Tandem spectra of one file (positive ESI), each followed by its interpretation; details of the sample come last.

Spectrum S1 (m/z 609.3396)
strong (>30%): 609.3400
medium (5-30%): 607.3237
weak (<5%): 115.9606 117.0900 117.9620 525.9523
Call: Ion formula probably C34H50NaO8+. A better scan would help confirm this. Elutes at 11.2 min.

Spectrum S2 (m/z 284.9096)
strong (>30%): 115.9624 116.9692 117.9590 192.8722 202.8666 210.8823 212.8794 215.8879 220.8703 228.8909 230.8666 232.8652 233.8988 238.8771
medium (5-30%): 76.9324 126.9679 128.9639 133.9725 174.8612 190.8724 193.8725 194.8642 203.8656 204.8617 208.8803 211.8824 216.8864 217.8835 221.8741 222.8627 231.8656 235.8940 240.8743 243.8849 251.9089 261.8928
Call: Likely inorganic or metal-containing ion. A better scan would help confirm this. Elutes at 11.1 min.

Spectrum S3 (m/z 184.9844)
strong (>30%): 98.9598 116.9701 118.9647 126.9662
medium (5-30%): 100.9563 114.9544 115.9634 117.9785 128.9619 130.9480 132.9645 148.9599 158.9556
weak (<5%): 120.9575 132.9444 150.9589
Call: Likely inorganic or metal-containing ion. Elutes at 11.3 min.

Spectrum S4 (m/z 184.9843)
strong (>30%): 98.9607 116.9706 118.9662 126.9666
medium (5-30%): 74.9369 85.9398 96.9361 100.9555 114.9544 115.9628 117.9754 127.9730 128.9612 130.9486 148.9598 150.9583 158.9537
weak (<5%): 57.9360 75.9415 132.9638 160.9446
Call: Likely inorganic or metal-containing ion. Elutes at 11.1 min.

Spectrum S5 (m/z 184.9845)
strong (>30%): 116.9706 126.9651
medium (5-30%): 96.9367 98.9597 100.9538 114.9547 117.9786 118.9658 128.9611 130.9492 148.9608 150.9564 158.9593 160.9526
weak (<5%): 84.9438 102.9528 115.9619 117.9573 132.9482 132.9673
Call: Likely inorganic or metal-containing ion. Elutes at 11.2 min.

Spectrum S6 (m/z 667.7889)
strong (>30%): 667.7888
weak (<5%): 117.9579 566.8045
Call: Likely inorganic or metal-containing ion. A better scan would help confirm this. Elutes at 11.3 min.

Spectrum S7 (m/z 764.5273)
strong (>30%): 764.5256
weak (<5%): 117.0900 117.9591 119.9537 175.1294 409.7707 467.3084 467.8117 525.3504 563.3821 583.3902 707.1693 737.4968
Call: Ion formula probably C43H75NO8P+. A better scan would help confirm this. Elutes at 11.2 min.

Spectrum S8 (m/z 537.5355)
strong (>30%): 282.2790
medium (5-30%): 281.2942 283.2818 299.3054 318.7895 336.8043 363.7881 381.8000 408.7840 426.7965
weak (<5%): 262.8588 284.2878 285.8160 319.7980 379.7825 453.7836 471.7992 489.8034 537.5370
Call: Tentatively N-[2-(hexadecanoylamino)ethyl]hexadecanamide, CCCCCCCCCCCCCCCC(=O)NCCNC(=O)CCCCCCCCCCCCCCC or a related isomer (C34H68N2O2, [M+H]+). A better scan would help confirm this. Elutes at 11.4 min.
Ranked candidates for C34H68N2O2 [M+H]+: N-[2-(hexadecanoylamino)ethyl]hexadecanamide, CCCCCCCCCCCCCCCC(=O)NCCNC(=O)CCCCCCCCCCCCCCC 0.68; other 0.32
Peak formulas, by exact mass: m/z 281.2942 C18H37N2+; m/z 282.2790 C18H36NO+; m/z 299.3054 C18H39N2O+; m/z 537.5370 C34H69N2O2+ (precursor)

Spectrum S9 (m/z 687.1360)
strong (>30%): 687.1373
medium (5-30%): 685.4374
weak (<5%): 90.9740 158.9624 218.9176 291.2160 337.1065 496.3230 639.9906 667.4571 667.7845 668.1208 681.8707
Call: Likely inorganic or metal-containing ion. A better scan would help confirm this. Elutes at 11.6 min.

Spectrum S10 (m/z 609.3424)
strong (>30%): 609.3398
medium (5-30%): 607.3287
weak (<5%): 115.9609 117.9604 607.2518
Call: Ion formula probably C34H50NaO8+. A better scan would help confirm this. Elutes at 11.2 min.

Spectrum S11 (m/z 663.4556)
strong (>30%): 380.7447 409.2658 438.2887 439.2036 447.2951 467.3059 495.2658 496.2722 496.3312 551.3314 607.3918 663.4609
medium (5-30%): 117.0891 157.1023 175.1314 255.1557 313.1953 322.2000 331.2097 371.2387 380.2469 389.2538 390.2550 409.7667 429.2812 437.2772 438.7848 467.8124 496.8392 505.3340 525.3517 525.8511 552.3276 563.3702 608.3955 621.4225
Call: [M+H]+ of C42H63O4P; best candidate, uncertain: Tris(2,4-di-tert-butylphenyl)phosphate, CC(C)(C)c1ccc(OP(=O)(Oc2ccc(C(C)(C)C)cc2C(C)(C)C)Oc2ccc(C(C)(C)C)cc2C(C)(C)C)c(C(C)(C)C)c1. Class: Organic phosphoric acids and derivatives. Elutes at 11.5 min.
Ranked candidates for C42H63O4P [M+H]+: Tris(2,4-di-tert-butylphenyl)phosphate, CC(C)(C)c1ccc(OP(=O)(Oc2ccc(C(C)(C)C)cc2C(C)(C)C)Oc2ccc(C(C)(C)C)cc2C(C)(C)C)c(C(C)(C)C)c1 0.51; other 0.49
Peak formulas, by exact mass: m/z 157.1023 C12H13+; m/z 331.2097 C24H27O+; m/z 437.2772 C25H42O4P+; m/z 439.2036 C26H32O4P+; m/z 495.2658 C30H40O4P+; m/z 525.3517 C33H50O3P+; m/z 551.3314 C34H48O4P+; m/z 563.3702 C36H52O3P+; m/z 607.3918 C38H56O4P+ loss of C4H8; m/z 663.4609 C42H64O4P+ (precursor)

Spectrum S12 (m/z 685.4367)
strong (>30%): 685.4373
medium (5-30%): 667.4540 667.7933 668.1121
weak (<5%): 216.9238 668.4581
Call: Ion formula probably C42H63NaO4P+. This ion alone may not settle the call. Elutes at 11.5 min.

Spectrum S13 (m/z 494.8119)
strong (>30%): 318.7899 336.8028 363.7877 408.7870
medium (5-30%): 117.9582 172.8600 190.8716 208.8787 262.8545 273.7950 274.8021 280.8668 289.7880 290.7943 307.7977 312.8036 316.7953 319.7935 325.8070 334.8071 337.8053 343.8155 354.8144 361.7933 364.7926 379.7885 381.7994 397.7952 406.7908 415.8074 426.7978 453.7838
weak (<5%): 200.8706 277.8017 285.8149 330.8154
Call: Likely inorganic or metal-containing ion. Elutes at 11.1 min.

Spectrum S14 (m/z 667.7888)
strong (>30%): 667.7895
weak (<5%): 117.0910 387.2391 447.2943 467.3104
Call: Likely inorganic or metal-containing ion. A better scan would help confirm this. Elutes at 11.3 min.

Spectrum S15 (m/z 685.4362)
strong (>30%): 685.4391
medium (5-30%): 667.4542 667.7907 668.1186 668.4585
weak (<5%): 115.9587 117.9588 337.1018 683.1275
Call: Ion formula probably C42H63NaO4P+. This ion alone may not settle the call. Elutes at 11.4 min.

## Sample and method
Organism or sample type: Homo sapiens
MS platform: maXis
Clinical group: pregnant
Material: rectal swab
Method: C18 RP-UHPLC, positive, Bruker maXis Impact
Treatment: before probiotic supplement
Dataset: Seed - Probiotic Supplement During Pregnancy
